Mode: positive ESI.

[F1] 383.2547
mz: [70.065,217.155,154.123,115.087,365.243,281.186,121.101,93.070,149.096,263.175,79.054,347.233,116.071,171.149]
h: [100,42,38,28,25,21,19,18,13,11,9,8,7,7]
annotation: ["C4H8N+","C10H21N2O3+ (loss of C10H14O2)","C9H16NO+","C5H11N2O+","C20H33N2O4+ (loss of H2O)","C15H25N2O3+ (loss of C5H10O2)","C9H13+","C7H9+","C10H13O+","C15H23N2O2+ (loss of C5H12O3)","C6H7+","C20H31N2O3+ (loss of 2 H2O)","C5H10NO2+","C9H19N2O+"]
ID: Ion formula probably C20H35N2O5+. (p = 0.61). Observed at 3.4 min.

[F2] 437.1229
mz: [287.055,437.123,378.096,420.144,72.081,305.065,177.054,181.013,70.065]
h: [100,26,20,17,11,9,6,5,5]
annotation: ["C15H11O6+ (loss of C9H10O2)","C24H21O8+ precursor",null,null,null,"C15H13O7+ (loss of C9H8O)","C10H9O3+","C8H5O5+",null]
ID: Ion formula probably C24H21O8+. (p = 0.52). Observed at 3.5 min.

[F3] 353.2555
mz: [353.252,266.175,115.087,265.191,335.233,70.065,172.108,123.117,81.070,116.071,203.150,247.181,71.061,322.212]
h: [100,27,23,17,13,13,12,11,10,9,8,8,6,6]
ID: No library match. Formula: undetermined. Neutral losses: CH5N to 322.212. Fragments with one fitting formula: 172.108 C7H14N3O2+, 123.117 C9H15+, 116.071 C5H10NO2+, 115.087 C5H11N2O+, 81.070 C6H9+, 71.061 C3H7N2+, 70.065 C4H8N+. Observed at 3.6 min.

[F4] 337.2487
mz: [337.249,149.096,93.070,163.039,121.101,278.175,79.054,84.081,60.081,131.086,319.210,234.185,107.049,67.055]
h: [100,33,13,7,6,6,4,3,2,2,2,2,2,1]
annotation: ["C19H33N2O3+ precursor","C10H13O+ (loss of C9H20N2O2)","C7H9+","C9H7O3+ (loss of C10H26N2)","C9H13+","C16H24NO3+ (loss of C3H9N)","C6H7+","C5H10N+","C3H10N+","C10H11+",null,"C15H24NO+ (loss of C4H9NO2)","C7H7O+","C5H7+"]
ID: C19H33N2O3+; most likely C19H32N2O3 as [M+H]+. No structure assigned. (p = 0.80). Observed at 3.4 min.

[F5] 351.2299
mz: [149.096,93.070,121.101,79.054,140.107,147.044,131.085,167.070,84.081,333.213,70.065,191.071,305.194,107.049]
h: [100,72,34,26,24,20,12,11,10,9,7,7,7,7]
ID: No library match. Formula: undetermined. Fragments with one fitting formula: 167.070 C9H11O3+, 149.096 C10H13O+, 140.107 C8H14NO+, 131.085 C10H11+, 121.101 C9H13+, 107.049 C7H7O+, 93.070 C7H9+, 84.081 C5H10N+, 79.054 C6H7+, 70.065 C4H8N+. Observed at 3.4 min.

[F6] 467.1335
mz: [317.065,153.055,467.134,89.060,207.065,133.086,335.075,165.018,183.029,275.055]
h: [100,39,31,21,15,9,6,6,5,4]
annotation: ["C16H13O7+ (loss of C9H10O2)","C8H9O3+","C25H23O9+ precursor","C4H9O2+","C11H11O4+","C6H13O3+","C16H15O8+ (loss of C9H8O)","C8H5O4+","C8H7O5+","C14H11O6+ (loss of C11H12O3)"]
ID: Ion formula probably C25H23O9+. This scan alone may not settle the call. (p = 0.78). Observed at 3.4 min.

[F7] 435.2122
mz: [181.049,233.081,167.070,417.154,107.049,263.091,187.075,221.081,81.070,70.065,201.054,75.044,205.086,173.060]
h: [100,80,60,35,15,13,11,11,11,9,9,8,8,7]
annotation: ["C9H9O4+","C13H13O4+","C9H11O3+",null,"C7H7O+","C14H15O5+ (loss of C8H16N2O2)","C12H11O2+","C12H13O4+","C6H9+","C4H8N+","C12H9O3+","C3H7O2+","C12H13O3+","C11H9O2+"]
ID: Ion formula probably C22H31N2O7+. (p = 0.54). Observed at 3.5 min.

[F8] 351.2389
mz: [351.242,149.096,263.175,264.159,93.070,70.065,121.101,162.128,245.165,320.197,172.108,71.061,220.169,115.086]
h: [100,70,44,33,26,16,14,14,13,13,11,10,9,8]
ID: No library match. Ranked ion formulas (unconfirmed): C18H31N4O3+ (score 0.74, explains 100%). Top candidate: [M+H]+ of C18H30N4O3. Assuming C18H31N4O3+: main product ions: 320.197 C17H26N3O3+, 264.159 C15H22NO3+, 263.175 C15H23N2O2+, 245.165 C15H21N2O+, 220.169 C14H22NO+, 172.108 C7H14N3O2+, 162.128 C11H16N+, 149.096 C10H13O+, 121.101 C9H13+, 115.086 C5H11N2O+, 93.070 C7H9+, 71.061 C3H7N2+, 70.065 C4H8N+. Neutral losses: CH5N to 320.197. Observed at 3.6 min.

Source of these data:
Source given for the study: environmental samples
MS platform: Q Exactive
Method: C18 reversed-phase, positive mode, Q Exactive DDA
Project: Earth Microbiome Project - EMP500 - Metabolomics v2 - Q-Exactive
